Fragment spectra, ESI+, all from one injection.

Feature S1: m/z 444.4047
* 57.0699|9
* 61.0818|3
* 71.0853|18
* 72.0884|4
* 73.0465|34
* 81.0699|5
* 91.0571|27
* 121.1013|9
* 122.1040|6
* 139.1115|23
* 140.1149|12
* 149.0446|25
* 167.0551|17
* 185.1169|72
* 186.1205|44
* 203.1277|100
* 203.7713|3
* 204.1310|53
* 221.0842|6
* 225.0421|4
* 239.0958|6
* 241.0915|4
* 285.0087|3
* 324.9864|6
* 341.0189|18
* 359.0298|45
C26H54NO4+; most likely C26H50O4 as [M+NH4]+. No structure assigned. Much of the strong signal is not assigned to this ion. Retention 35.8 min.

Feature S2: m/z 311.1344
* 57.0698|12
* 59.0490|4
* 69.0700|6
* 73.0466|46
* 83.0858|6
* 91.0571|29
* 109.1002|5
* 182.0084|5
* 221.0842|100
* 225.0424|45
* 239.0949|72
Likely siloxane background ion. Retention 35.8 min.

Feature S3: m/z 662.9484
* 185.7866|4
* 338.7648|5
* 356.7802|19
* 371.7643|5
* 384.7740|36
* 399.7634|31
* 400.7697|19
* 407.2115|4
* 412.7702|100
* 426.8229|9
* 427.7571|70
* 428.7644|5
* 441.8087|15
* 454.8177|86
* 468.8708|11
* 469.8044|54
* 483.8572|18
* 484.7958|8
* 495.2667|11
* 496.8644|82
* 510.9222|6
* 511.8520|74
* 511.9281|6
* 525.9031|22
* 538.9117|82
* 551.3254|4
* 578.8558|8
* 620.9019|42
Likely inorganic or metal-containing ion. Retention 35.8 min.

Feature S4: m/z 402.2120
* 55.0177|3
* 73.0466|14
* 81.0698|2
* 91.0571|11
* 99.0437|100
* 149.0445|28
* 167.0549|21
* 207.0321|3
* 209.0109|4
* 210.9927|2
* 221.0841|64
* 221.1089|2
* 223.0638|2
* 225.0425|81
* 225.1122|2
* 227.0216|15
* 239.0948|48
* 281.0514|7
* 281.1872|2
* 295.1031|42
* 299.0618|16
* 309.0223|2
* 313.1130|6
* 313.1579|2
Likely siloxane background ion. Retention 35.8 min.

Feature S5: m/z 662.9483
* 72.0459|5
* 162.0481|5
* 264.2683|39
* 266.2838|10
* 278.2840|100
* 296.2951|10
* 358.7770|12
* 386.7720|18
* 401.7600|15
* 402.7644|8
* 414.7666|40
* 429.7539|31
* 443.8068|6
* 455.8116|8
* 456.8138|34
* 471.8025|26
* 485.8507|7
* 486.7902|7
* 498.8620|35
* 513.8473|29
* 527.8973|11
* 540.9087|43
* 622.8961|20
Likely inorganic or metal-containing ion. Retention 35.8 min.

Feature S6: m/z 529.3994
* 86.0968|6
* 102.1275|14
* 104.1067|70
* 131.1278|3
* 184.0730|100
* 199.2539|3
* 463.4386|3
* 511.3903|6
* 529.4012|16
Formula candidates: C32H53N2O4+ (score 0.87, explains 70%). Under C32H53N2O4+: assigned ions: 104.1067 C5H14NO+, 102.1275 C6H16N+, 86.0968 C5H12N+. Retention 35.8 min.

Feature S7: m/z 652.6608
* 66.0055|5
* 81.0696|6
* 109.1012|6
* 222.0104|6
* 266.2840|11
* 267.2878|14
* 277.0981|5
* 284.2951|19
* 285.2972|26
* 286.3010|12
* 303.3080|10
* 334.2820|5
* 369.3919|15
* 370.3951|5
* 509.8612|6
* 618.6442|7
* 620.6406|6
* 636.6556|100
Composition C42H86NO3+; not identified further. This scan alone may not settle the call. Much of the strong signal is not assigned to this ion. Retention 35.8 min.

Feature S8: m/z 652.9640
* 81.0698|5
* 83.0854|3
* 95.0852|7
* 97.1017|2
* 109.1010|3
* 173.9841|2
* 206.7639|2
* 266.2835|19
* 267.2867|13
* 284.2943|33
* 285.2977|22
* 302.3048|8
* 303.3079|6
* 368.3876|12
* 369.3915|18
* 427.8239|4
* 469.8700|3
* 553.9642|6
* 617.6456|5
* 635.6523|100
By mass alone: 95.0852 C7H11+, 81.0698 C6H9+. Retention 35.8 min.

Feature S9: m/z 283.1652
* 55.0181|11 [C3H3O+]
* 57.0700|1
* 88.0759|50 [C4H10NO+ (loss of C10H13NO3)]
* 142.0867|100 [C7H12NO2+ (loss of C7H11NO2)]
Ion formula probably C14H23N2O4+. Retention 35.9 min.

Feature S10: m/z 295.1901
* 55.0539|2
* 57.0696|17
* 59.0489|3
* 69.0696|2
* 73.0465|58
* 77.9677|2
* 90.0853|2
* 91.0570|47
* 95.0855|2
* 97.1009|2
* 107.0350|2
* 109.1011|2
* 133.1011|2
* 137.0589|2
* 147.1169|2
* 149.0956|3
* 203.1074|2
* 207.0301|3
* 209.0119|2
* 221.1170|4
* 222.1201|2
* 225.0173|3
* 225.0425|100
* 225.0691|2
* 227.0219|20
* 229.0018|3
Likely siloxane background ion. Retention 35.9 min.

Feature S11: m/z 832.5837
* 86.0961|15 [C5H12N+]
* 124.9996|3
* 146.9814|25 [C2H5NaO4P+]
* 165.8933|3
* 184.0730|100
* 355.0716|5
* 512.3566|3
* 627.5312|4
* 649.5198|48
* 773.5128|12
* 832.5732|6 [precursor]
Ion formula probably C46H84NNaO8P+. Retention 35.9 min.

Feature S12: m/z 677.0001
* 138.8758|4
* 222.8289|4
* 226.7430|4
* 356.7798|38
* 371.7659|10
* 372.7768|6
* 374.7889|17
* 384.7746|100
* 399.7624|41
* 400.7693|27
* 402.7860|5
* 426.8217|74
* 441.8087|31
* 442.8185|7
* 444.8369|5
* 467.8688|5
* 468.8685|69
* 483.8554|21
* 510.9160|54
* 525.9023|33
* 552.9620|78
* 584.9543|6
Likely inorganic or metal-containing ion. Retention 35.9 min.

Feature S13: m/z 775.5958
* 74.0851|4
* 86.0961|22 [C5H12N+]
* 121.9855|4
* 146.9812|75
* 184.0727|73 [C5H15NO4P+]
* 185.0761|13
* 314.3048|45 [C19H40NO2+]
* 315.3078|100
* 326.8507|5
* 339.9634|4
* 384.7737|8
* 426.8196|5
* 436.3569|5
* 468.8651|5
* 510.9209|8
* 570.5472|27
* 592.5274|53 [C37H70NO4+ (loss of C5H14NO4P)]
* 643.5149|4
* 667.9011|4
* 716.5193|14 [C39H75NO8P+ (loss of C3H9N)]
* 775.5935|24 [precursor]
Ion formula probably C42H84N2O8P+. Retention 35.9 min.

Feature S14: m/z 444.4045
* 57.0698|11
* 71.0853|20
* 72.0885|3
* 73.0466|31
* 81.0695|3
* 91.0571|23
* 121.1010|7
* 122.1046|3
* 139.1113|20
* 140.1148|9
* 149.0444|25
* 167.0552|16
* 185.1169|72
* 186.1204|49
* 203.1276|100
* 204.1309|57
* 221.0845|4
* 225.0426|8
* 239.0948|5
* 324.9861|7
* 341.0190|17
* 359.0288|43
C26H54NO4+; most likely C26H50O4 as [M+NH4]+. No structure assigned. Much of the strong signal is not assigned to this ion. Retention 36.0 min.

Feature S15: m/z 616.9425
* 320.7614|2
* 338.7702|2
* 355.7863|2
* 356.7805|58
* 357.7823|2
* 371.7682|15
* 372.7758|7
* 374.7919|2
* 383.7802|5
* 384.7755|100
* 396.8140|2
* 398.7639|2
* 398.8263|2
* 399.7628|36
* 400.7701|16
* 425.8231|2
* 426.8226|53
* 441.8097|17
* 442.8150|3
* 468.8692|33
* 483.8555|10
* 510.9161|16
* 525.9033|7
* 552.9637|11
Likely inorganic or metal-containing ion. Retention 36.0 min.

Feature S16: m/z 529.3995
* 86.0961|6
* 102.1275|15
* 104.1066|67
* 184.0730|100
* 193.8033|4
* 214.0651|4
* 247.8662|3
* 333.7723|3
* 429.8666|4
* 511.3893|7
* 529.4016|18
Formula candidates: C32H53N2O4+ (score 0.84, explains 79%). Under C32H53N2O4+: fragment formulas: 511.3893 C32H51N2O3+, 104.1066 C5H14NO+, 102.1275 C6H16N+, 86.0961 C5H12N+. Retention 36.0 min.

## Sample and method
Organism: Homo sapiens
MS platform: Orbitrap Eclipse
Preparation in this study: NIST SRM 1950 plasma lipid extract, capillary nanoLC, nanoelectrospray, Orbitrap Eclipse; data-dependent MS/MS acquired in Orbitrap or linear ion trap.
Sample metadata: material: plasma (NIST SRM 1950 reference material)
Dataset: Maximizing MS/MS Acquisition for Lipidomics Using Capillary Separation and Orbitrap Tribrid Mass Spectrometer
Keywords: lipidomics, nanoLC, tribrid instrument
